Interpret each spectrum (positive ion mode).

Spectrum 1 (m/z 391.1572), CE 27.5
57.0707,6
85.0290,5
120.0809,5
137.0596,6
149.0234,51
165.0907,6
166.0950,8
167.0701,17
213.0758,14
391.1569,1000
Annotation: Fragments with one fitting formula: 120.0809 C8H10N+, 85.0290 C4H5O2+.

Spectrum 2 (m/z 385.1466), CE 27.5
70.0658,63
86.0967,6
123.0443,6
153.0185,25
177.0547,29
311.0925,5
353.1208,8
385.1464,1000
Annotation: Mass differences fit CH4O to 353.1208. Fragments with one fitting formula: 123.0443 C7H7O2+, 86.0967 C5H12N+, 70.0658 C4H8N+. Possible markers: 70.0658 (proline immonium).

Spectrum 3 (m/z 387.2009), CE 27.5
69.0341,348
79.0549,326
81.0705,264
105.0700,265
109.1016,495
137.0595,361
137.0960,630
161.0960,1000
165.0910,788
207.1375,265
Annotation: Mass differences fit C6H12O6 to 207.1375. Fragments with one fitting formula: 137.0960 C9H13O+, 109.1016 C8H13+, 105.0700 C8H9+, 81.0705 C6H9+, 79.0549 C6H7+, 69.0341 C4H5O+.

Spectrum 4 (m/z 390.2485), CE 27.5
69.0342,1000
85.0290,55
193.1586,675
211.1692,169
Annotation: Tentative formulas, best first: C19H36NO7+ (score 0.86, explains 97%). Under C19H36NO7+: fragment formulas: 211.1692 C13H23O2+, 193.1586 C13H21O+, 85.0290 C4H5O2+, 69.0342 C4H5O+.

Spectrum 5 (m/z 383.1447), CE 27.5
98.9757,457
116.9861,338
130.0652,665 C9H8N+
157.0760,639 C10H9N2+
158.0600,459 C10H8NO+
175.0864,582 C10H11N2O+
203.0814,1000 C11H11N2O2+
221.0918,404 C11H13N2O3+
263.1024,398 C13H15N2O4+
277.0079,407
Annotation: Ion formula probably C17H23N2O8+. Confidence 0.88.

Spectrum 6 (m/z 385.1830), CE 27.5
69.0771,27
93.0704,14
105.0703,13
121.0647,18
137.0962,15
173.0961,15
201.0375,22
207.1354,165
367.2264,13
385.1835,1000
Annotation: Fragments with one fitting formula: 137.0962 C9H13O+, 121.0647 C8H9O+, 105.0703 C8H9+, 93.0704 C7H9+. Tentative formulas, best first: C17H30NaO8+ (score 0.22, explains 85%).

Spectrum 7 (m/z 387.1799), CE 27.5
79.0548,48 C6H7+
105.0702,1000 C8H9+
Annotation: Ion formula probably C22H27O6+. Confidence 0.86.

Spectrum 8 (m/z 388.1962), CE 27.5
69.0342,70 C4H5O+
85.0290,155 C4H5O2+
105.0701,55 C8H9+
108.0811,91 C7H10N+
122.0965,783 C8H12N+
136.1120,138 C9H14N+
150.0912,210 C9H12NO+
180.1380,77 C11H18NO+
198.1487,353 C11H20NO2+
226.1434,1000 C12H20NO3+
Annotation: C18H30NO8+; most likely C18H29NO8 as [M+H]+. No structure assigned. Confidence 0.79.

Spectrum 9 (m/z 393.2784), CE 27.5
81.0705,570 C6H9+
91.0547,629 C7H7+
93.0703,873 C7H9+
95.0495,628 C6H7O+
95.0860,641 C7H11+
105.0702,1000 C8H9+
119.0857,903 C9H11+
145.1013,737 C11H13+
157.1013,552 C12H13+
159.1169,548 C12H15+
Annotation: C27H37O2+; most likely C27H36O2 as [M+H]+. No structure assigned. Confidence 0.74.
Ranked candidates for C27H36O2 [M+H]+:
- 0.37 3-hydroxy-10'-apo-alpha-carotenal, CC(C=CC=O)=CC=CC=C(C)C=CC=C(C)C=CC1C(C)=CC(O)CC1(C)C
- 0.63 not listed

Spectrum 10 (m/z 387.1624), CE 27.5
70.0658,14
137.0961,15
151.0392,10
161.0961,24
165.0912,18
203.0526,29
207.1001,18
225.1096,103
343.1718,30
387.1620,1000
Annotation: Mass differences fit C6H10O5 to 225.1096, C6H12O6 to 207.1001. Fragments with one fitting formula: 137.0961 C9H13O+, 70.0658 C4H8N+.

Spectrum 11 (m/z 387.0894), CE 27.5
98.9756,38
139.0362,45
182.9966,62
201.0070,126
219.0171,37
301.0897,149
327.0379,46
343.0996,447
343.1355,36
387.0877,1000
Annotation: Mass differences fit CO2 to 343.0996, C3H2O3 to 301.0897. Tentative formulas, best first: C12H23N2O8S2+ (score 0.08, explains 72%).

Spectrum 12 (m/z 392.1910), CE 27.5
70.0658,91
85.0290,112 C4H5O2+
107.0495,480 C7H7O+
126.0103,68
135.0804,133 C9H11O+
144.0213,81
163.0753,407 C10H11O2+
167.0701,1000 C9H11O3+
195.1013,310 C11H15O3+
213.1118,943 C11H17O4+
Annotation: Tentatively Dihydrosyringin, COc1cc(CCCO)cc(OC)c1OC1OC(CO)C(O)C(O)C1O or a related isomer (C17H26O9, [M+NH4]+). Likely class: Organooxygen compounds. Confidence 0.59.
Ranked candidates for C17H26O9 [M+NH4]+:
- 0.59 Dihydrosyringin, COc1cc(CCCO)cc(OC)c1OC1OC(CO)C(O)C(O)C1O
- 0.41 not listed

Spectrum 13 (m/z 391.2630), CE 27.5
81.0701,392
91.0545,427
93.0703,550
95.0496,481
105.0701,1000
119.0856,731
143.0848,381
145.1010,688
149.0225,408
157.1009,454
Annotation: Fragments with one fitting formula: 157.1009 C12H13+, 145.1010 C11H13+, 119.0856 C9H11+, 105.0701 C8H9+, 95.0496 C6H7O+, 93.0703 C7H9+, 91.0545 C7H7+, 81.0701 C6H9+. Possible markers: 91.0545 (benzyl or tropylium).

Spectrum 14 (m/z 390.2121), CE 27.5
71.0863,389 C5H11+
84.0450,75 C4H6NO+
86.0970,121 C5H12N+
88.1126,1000 C5H14N+
98.9754,34
148.0607,37
149.0236,70 C8H5O3+
228.0874,42 C10H14NO5+
Annotation: C18H32NO8+; most likely C18H31NO8 as [M+H]+. No structure assigned. Confidence 0.71.

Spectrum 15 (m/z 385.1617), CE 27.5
91.0549,7 C7H7+
105.0696,6 C8H9+
151.0390,8 C8H7O3+
151.0750,7 C9H11O2+
161.0594,7 C10H9O2+
175.0750,7 C11H11O2+
204.0757,21 C10H13NaO3+•
205.0826,7
325.2839,6
385.1618,1000 C20H26NaO6+ precursor
Annotation: Ion formula probably C20H26NaO6+. Confidence 0.81.

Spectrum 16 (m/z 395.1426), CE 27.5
59.0499,104 C3H7O+
123.0531,93 C4H8N2NaO+
129.0547,126 C6H9O3+
183.0741,152 C6H12N2NaO3+
233.1498,113 C10H21N2O4+
252.0839,135 C10H15NNaO5+
280.0789,396 C11H15NNaO6+
281.1103,272 C11H18N2NaO5+
297.1055,544 C11H18N2NaO6+ (loss of C5H6O2)
395.1420,1000 C16H24N2NaO8+ precursor
Annotation: Ion formula probably C16H24N2NaO8+. Confidence 0.65.

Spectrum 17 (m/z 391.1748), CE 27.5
91.0546,185 C7H7+
105.0703,156 C8H9+
149.0232,293 C8H5O3+
161.0596,1000 C10H9O2+
161.0957,275 C11H13O+
167.0704,201 C9H11O3+
181.0861,148 C10H13O3+
189.0908,644 C12H13O2+
207.1013,653 C12H15O3+
211.0967,169 C11H15O4+
Annotation: C21H27O7+; most likely C21H26O7 as [M+H]+. No structure assigned. Confidence 0.79.

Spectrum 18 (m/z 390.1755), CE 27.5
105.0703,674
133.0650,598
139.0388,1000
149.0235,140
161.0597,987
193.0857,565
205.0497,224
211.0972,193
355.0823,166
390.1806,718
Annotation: Tentative formulas, best first: C17H28NO9+ (score 0.81, explains 76%). Under C17H28NO9+: fragment formulas: 211.0972 C11H15O4+, 205.0497 C11H9O4+, 193.0857 C11H13O3+, 161.0597 C10H9O2+, 149.0235 C8H5O3+, 139.0388 C7H7O3+, 133.0650 C9H9O+, 105.0703 C8H9+.

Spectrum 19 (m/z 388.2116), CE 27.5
69.0342,50 C4H5O+
91.0545,20 C7H7+
96.0812,43 C6H10N+
138.1276,90 C9H16N+
176.1433,27 C12H18N+
204.1381,123 C13H18NO+
260.1643,23 C16H22NO2+
273.1124,25 C16H17O4+
275.1275,64 C16H19O4+
388.2114,1000 C22H30NO5+ precursor
Annotation: Tentatively Stemofoline, CCCCC12C3CC4C5C(C)C(=C6OC(=O)C(C)=C6OC)OC5(O3)C1CCN42 or a related isomer (C22H29NO5, [M+H]+). Confidence 0.51.
Ranked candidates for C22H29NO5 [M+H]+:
- 0.33 Stemofoline, CCCCC12C3CC4C5C(C)C(=C6OC(=O)C(C)=C6OC)OC5(O3)C1CCN42
- 0.67 not listed

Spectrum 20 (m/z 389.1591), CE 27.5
55.0187,381 C3H3O+
103.0546,166 C8H7+
131.0492,182 C9H7O+
137.0596,354 C8H9O2+
167.0702,224 C9H11O3+
175.0753,360 C11H11O2+
177.0544,366 C10H9O3+
181.0493,1000 C9H9O4+
209.0806,538 C11H13O4+
389.1591,420 C21H25O7+ precursor
Annotation: C21H25O7+; most likely C21H24O7 as [M+H]+. No structure assigned. Likely class: Furanoid lignans. Confidence 0.75.
Ranked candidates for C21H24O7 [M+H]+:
- 0.12 Medioresil, COc1cc(C2OCC3C(c4cc(OC)c(O)c(OC)c4)OCC23)ccc1O
- 0.11 COc1cc(CC2COCC2C(=O)c2cc(OC)c(O)c(OC)c2)ccc1O (in silico)
- 0.77 not listed

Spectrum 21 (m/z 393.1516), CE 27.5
204.0879,66
216.0878,1000
217.0924,52
225.0641,110
230.1033,107
240.0878,537
246.0983,59
268.0822,55
300.1087,503 C14H14N5O3+ (loss of C2H7NO3)
393.1512,207 C16H21N6O6+ precursor
Annotation: Tentatively COC(=O)NC(C(=O)OC)C(O)Cc1c(C)nc2n(C)c3nc[nH]c3c(=O)n12 (C16H20N6O6, [M+H]+). Likely class: Carboxylic acids and derivatives. Confidence 0.66.
Ranked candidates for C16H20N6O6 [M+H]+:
- 0.66 COC(=O)NC(C(=O)OC)C(O)Cc1c(C)nc2n(C)c3nc[nH]c3c(=O)n12
- 0.03 COC(=O)NC(CC(O)c1c(C)nc2n(C)c3nc[nH]c3c(=O)n12)C(=O)OC (in silico)
- 0.31 not listed

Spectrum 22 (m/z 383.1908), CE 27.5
59.0500,1000 C3H7O+
69.0342,372 C4H5O+
83.0496,485 C5H7O+
85.0290,680 C4H5O2+
85.0654,445 C5H9O+
101.0600,850 C5H9O2+
103.0757,589 C5H11O2+
119.0704,326 C5H11O3+
121.0862,385 C5H13O3+
127.0394,418 C6H7O3+
Annotation: Ion formula probably C16H31O10+. Confidence 0.84.
Ranked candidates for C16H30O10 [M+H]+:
- 0.15 beta-Glcp3,6Me2-(1->4)-Rhap2,3-Me2, COCC1OC(OC2C(C)OC(O)C(OC)C2OC)C(O)C(OC)C1O
- 0.09 CCC(O)COC1OC(COC(=O)C(O)(CC)C(C)O)C(O)C(O)C1O
- 0.07 CCC(O)(C(=O)OCC1OC(OC(C)C(C)O)C(O)C(O)C1O)C(C)O
- 0.69 not listed

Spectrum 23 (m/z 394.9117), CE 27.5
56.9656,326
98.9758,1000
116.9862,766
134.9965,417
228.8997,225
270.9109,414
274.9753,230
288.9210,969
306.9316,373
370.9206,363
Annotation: Reads as inorganic or metal-containing ion. Confidence 0.65.

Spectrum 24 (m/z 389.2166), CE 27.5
91.0546,466 C7H7+
95.0496,509 C6H7O+
97.0651,331 C6H9O+
121.1011,483 C9H13+
124.0757,941
133.1011,339 C10H13+
209.1539,424 C13H21O2+
227.1254,280
303.1411,280
345.1514,1000
Annotation: C19H33O8+; most likely C19H32O8 as [M+H]+. No structure assigned. Confidence 0.93.

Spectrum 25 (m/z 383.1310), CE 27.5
136.0610,13
162.0774,25 C7H8N5+
185.0421,110
188.0576,9 C8H6N5O+
192.0515,14
221.0423,84 C7H5N6O3+
252.0725,76 C9H10N5O4+
359.2758,9
383.1311,1000 C14H19N6O7+ precursor
Annotation: Ion formula probably C14H19N6O7+. Confidence 0.52.
Ranked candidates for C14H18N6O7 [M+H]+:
- 0.27 CC(Nc1ncnc2c1ncn2C1OC(C(O)C(=O)O)C(O)C1O)C(N)=O
- 0.73 not listed

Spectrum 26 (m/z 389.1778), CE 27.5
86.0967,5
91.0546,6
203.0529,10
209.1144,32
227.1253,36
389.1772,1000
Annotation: Mass differences fit C6H10O5 to 227.1253, C6H12O6 to 209.1144. Fragments with one fitting formula: 91.0546 C7H7+, 86.0967 C5H12N+. Possible markers: 91.0546 (benzyl or tropylium).

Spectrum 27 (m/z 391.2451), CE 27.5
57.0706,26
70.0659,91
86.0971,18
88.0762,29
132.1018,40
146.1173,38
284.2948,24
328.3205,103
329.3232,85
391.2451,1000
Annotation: Fragments with one fitting formula: 132.1018 C6H14NO2+, 88.0762 C4H10NO+, 86.0971 C5H12N+, 70.0659 C4H8N+. Possible markers: 86.0971 (leucine or isoleucine immonium), 70.0659 (proline immonium).

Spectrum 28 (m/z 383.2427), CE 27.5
81.0705,1000 C6H9+
93.0703,713 C7H9+
95.0860,801 C7H11+
105.0701,890 C8H9+
107.0858,734 C8H11+
109.1016,653 C8H13+
119.0858,865 C9H11+
133.1011,722 C10H13+
147.1167,619 C11H15+
159.1167,605 C12H15+
Annotation: C21H35O6+; most likely C21H34O6 as [M+H]+. No structure assigned. Confidence 0.77.

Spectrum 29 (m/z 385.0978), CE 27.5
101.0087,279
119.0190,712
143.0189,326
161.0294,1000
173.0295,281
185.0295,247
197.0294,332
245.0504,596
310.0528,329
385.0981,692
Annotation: Unknown.

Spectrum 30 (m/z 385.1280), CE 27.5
235.0754,85 C16H11O2+
249.0916,55 C17H13O2+
251.0707,54 C16H11O3+
265.0854,68 C17H13O3+
267.1012,52 C17H15O3+
279.1018,53 C18H15O3+
281.0789,52
307.0958,251 C19H15O4+ (loss of C2H6O3)
323.0902,55
385.1277,1000 C21H21O7+ precursor
Annotation: C21H21O7+; most likely C21H20O7 as [M+H]+. No structure assigned. Confidence 0.87.
Ranked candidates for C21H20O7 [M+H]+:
- 0.11 COc1cc(-c2c3c(cc4c2OCO4)CC2COC(=O)C2C3)cc(OC)c1O
- 0.11 COc1cc2c(c(OC)c1O)-c1cc3c(cc1CC1COC(=O)C1C2)OCO3
- 0.78 not listed

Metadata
Organism listed for the study: Stachyurus yunnanensis
Acquired on: Q Exactive
Title: Reference metabolome of Stachyurus yunnanensis, several tissues, redundant spectra removed
